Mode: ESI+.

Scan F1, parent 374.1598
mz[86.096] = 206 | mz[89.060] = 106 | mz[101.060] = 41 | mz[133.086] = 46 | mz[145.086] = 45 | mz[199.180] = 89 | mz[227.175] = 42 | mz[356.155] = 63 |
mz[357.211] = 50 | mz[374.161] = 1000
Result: Tentative composition C20H24NO6+. This ion alone may not settle the call. Confidence 0.59. Observed at 180 s.
Assigned peaks: 86.096 C5H12N+; 89.060 C4H9O2+; 101.060 C5H9O2+; 133.086 C6H13O3+; 145.086 C7H13O3+; 374.161 C20H24NO6+ (precursor)

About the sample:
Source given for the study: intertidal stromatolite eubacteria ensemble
Instrument: Q Exactive
Study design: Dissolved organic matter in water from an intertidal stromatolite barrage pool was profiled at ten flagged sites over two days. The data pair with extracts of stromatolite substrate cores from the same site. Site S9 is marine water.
Site: S4
Material: pool water (dissolved organic matter)
Setting: stromatolite barrage pool
Method: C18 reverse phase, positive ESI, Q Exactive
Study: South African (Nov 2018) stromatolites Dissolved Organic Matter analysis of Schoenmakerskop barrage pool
